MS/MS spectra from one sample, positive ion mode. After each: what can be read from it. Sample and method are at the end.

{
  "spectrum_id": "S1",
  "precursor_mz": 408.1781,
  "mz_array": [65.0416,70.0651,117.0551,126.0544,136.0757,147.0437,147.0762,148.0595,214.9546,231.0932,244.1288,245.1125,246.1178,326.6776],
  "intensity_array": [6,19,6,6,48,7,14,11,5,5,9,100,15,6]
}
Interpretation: Formula candidates: C16H30N3O7S+ (86% of fragment height). Assuming C16H30N3O7S+: peaks explained: 245.1125 C10H17N2O5+, 244.1288 C10H18N3O4+, 148.0595 C5H10NO4+, 147.0762 C5H11N2O3+, 147.0437 C9H7O2+, 136.0757 C8H10NO+, 126.0544 C6H8NO2+, 117.0551 C5H9O3+, 70.0651 C4H8N+. Retention time: 1.4 min.

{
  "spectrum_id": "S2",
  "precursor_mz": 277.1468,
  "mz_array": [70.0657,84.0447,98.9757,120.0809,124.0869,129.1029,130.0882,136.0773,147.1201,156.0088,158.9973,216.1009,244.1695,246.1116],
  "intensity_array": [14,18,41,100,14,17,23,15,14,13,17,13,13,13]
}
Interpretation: By mass alone: 124.0869 C6H10N3+, 120.0809 C8H10N+, 70.0657 C4H8N+. Retention time: 2.0 min.

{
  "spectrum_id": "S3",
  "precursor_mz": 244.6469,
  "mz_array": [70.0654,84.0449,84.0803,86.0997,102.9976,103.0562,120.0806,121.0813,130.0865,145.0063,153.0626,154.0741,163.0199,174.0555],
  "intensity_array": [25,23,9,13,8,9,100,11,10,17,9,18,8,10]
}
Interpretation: No annotation. Retention time: 2.4 min.

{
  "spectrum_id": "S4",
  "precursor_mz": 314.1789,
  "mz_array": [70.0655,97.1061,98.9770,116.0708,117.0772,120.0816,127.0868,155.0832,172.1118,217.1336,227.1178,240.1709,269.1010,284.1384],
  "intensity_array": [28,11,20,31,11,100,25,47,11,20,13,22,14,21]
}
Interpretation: By mass alone: 127.0868 C6H11N2O+, 116.0708 C5H10NO2+, 70.0655 C4H8N+. Retention time: 3.2 min.

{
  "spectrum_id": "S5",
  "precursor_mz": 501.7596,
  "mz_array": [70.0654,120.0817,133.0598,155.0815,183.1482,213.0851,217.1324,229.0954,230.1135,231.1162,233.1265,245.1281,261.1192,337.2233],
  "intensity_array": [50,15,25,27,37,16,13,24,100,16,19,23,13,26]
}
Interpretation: By mass alone: 155.0815 C7H11N2O2+, 70.0654 C4H8N+. Retention time: 3.4 min.

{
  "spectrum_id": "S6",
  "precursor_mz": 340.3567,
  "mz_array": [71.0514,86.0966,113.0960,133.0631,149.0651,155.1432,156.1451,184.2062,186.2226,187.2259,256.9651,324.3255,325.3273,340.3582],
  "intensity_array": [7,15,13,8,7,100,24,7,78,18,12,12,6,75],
  "assignment": ["","C5H12N+","C7H13O+","","","C10H19O+","","C12H26N+","","","","C21H42NO+ loss of CH4","","C22H46NO+ (precursor)"]
}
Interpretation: Ion formula probably C22H46NO+. Confidence 0.61. Retention time: 6.1 min.

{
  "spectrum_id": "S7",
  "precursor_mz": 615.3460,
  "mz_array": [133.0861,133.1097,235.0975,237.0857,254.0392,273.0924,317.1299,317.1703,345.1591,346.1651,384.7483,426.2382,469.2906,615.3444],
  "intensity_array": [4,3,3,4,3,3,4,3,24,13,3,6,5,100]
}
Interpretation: Losses from the precursor: C6H10O4 to 469.2906. By mass alone: 133.0861 C6H13O3+. Retention time: 7.6 min.

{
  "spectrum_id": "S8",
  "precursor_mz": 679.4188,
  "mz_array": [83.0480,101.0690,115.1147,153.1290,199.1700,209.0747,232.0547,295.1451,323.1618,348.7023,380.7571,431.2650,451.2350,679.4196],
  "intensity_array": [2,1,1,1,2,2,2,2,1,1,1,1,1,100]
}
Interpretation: Ion formula probably C39H60NaO8+. This ion alone may not settle the call. Retention time: 8.5 min.

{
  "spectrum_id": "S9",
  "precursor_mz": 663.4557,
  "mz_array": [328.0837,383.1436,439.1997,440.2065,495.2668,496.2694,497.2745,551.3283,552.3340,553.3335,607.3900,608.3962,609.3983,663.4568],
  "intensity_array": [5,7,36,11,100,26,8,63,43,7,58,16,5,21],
  "assignment": ["","","","","C30H40O4P+","","","C34H48O4P+","C34H49O4P+•","","C38H56O4P+ loss of C4H8","","","C42H64O4P+ (precursor)"]
}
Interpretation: Likely Tris(2,4-di-tert-butylphenyl)phosphate, CC(C)(C)c1ccc(OP(=O)(Oc2ccc(C(C)(C)C)cc2C(C)(C)C)Oc2ccc(C(C)(C)C)cc2C(C)(C)C)c(C(C)(C)C)c1 (C42H63O4P, [M+H]+). Confidence 0.84. Retention time: 12.0 min.
Structure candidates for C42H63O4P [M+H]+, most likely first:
  Tris(2,4-di-tert-butylphenyl)phosphate, CC(C)(C)c1ccc(OP(=O)(Oc2ccc(C(C)(C)C)cc2C(C)(C)C)Oc2ccc(C(C)(C)C)cc2C(C)(C)C)c(C(C)(C)C)c1: 0.84
  something else: 0.16

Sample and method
Sample origin: Pseudomonas aeruginosa
MS platform: impact
Study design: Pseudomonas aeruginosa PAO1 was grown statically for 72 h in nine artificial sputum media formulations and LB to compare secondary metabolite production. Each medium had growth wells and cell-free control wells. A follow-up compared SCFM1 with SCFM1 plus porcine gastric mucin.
Run details: strain: PAO1; setting: static 24-well plate, 37 C; medium: LB; time: 72 h
Study: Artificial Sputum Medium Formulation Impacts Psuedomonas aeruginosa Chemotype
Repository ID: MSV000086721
